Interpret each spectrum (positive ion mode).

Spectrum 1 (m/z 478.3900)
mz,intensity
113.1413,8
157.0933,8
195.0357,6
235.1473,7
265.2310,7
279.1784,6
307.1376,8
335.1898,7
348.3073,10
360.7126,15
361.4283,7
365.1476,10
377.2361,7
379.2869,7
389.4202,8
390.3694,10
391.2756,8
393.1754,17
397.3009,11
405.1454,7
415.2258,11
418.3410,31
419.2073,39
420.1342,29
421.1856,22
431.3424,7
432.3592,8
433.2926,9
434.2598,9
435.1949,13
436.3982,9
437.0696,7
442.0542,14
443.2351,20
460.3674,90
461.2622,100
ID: Ion formula probably C29H52NO4+. This scan alone may not settle the call. It comes off at 30.2 min.

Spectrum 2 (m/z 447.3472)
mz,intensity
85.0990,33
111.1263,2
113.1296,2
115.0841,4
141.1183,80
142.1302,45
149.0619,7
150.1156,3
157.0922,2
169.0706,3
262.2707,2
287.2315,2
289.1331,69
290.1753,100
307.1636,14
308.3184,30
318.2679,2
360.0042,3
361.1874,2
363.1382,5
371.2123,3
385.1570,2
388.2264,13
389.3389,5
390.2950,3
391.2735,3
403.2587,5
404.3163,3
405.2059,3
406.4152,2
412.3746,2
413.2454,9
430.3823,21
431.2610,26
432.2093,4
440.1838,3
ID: Ion formula probably C28H47O4+. Much of the strong signal is not assigned to this ion. It comes off at 30.3 min.

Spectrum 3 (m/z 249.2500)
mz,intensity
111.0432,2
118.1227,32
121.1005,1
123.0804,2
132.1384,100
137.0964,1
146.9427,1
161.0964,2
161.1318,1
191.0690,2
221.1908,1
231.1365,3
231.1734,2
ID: Unknown. It comes off at 30.3 min.

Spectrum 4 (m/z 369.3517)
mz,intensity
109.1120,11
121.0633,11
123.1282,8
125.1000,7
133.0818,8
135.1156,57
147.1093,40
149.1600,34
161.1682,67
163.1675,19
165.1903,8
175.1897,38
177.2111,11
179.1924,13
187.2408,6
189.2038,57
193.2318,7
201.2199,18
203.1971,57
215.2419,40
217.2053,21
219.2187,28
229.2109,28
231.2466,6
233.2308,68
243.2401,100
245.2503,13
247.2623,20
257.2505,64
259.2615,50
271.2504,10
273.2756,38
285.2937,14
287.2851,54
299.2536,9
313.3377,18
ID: Composition C27H45+; not identified further. This scan alone may not settle the call. Much of the strong signal is not assigned to this ion. It comes off at 30.4 min.

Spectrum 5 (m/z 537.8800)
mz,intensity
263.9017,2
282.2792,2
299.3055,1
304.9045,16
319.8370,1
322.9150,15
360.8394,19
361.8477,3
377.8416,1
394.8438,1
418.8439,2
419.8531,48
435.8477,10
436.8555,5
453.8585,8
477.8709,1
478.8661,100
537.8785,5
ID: Likely inorganic or metal-containing ion. It comes off at 30.5 min.

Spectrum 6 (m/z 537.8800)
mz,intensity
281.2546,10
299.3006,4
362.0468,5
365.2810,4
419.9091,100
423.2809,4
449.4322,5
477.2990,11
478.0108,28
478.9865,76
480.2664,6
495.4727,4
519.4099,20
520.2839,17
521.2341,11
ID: Likely inorganic or metal-containing ion. This scan alone may not settle the call. It comes off at 30.5 min.

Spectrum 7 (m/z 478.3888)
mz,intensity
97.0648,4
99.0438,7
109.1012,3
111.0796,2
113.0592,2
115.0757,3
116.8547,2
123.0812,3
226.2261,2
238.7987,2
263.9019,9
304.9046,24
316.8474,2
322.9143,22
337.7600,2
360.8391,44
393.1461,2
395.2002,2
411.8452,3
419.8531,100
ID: Ion formula probably C29H52NO4+. This scan alone may not settle the call. Much of the strong signal is not assigned to this ion. It comes off at 30.5 min.

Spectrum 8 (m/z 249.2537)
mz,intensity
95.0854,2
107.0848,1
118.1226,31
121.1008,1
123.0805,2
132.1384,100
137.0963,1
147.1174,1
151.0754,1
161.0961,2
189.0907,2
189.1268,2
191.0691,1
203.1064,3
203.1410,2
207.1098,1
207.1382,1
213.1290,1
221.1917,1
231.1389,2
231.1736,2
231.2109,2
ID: Small ions: 132.1384 C7H18NO+, 118.1226 C6H16NO+. It comes off at 30.5 min.

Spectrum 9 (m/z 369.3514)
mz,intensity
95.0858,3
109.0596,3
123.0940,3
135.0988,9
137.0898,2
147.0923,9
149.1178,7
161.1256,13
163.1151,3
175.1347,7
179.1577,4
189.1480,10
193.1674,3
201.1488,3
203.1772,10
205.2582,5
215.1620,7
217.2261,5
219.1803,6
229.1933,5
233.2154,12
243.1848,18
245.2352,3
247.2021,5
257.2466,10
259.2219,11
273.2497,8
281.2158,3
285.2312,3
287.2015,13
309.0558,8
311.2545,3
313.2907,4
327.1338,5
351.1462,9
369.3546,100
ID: Small ions: 149.1178 C7H17O3+, 147.0923 C9H11N2+, 95.0858 C7H11+. It comes off at 30.6 min.

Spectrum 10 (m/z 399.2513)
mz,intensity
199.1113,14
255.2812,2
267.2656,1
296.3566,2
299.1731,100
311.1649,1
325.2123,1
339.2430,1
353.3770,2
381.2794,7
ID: Composition C18H40O7P+; not identified further. This scan alone may not settle the call. Much of the strong signal is not assigned to this ion. It comes off at 30.6 min.

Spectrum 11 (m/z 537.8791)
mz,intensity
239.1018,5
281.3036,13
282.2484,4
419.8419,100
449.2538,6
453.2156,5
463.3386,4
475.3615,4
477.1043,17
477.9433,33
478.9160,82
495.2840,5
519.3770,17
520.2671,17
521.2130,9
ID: Likely inorganic or metal-containing ion. This scan alone may not settle the call. It comes off at 30.7 min.

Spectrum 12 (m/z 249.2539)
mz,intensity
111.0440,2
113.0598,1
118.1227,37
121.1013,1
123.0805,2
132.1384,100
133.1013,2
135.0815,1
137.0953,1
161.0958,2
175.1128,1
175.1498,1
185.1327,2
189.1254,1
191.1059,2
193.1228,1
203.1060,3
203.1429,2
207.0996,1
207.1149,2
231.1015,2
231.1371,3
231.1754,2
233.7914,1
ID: Small ions: 132.1384 C7H18NO+, 118.1227 C6H16NO+. It comes off at 30.7 min.

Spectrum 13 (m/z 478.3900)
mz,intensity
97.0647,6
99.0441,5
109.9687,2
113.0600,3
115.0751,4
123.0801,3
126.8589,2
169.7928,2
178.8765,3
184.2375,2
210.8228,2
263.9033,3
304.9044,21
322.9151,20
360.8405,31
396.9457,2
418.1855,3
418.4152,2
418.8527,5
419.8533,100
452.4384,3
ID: Ion formula probably C29H52NO4+. This scan alone may not settle the call. Much of the strong signal is not assigned to this ion. It comes off at 30.7 min.

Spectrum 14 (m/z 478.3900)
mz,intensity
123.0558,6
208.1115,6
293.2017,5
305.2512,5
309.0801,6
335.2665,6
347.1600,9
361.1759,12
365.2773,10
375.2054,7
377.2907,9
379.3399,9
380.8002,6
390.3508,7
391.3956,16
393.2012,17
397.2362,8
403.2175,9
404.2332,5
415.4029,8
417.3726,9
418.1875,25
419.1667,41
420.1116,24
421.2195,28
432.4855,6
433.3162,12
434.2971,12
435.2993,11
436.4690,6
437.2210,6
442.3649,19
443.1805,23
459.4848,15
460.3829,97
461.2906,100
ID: Ion formula probably C29H52NO4+. This scan alone may not settle the call. It comes off at 30.7 min.

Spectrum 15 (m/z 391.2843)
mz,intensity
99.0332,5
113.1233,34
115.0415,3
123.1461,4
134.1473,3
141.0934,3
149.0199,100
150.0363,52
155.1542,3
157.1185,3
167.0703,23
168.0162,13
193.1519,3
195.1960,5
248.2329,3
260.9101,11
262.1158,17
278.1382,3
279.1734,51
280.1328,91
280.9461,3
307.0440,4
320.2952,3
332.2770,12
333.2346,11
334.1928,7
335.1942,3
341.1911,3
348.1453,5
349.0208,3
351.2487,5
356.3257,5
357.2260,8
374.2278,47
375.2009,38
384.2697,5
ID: Ion formula probably C24H39O4+. Much of the strong signal is not assigned to this ion. It comes off at 30.8 min.

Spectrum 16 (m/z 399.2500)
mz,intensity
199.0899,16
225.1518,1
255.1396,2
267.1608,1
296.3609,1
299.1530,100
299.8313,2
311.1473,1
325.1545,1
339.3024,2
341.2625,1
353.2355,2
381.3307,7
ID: Composition C18H40O7P+; not identified further. This scan alone may not settle the call. Much of the strong signal is not assigned to this ion. It comes off at 30.8 min.

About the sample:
MS platform: LTQ Velos ETD
Preparation in this study: Plasma extracted with MPLEx (chloroform/methanol 2:1); lipids analysed by UPLC CSH column, ESI positive mode, Velos-ETD Orbitrap with HCD/CID fragmentation.
Run type: pooled QC
Method: LC-MS/MS lipidomics, positive mode
Data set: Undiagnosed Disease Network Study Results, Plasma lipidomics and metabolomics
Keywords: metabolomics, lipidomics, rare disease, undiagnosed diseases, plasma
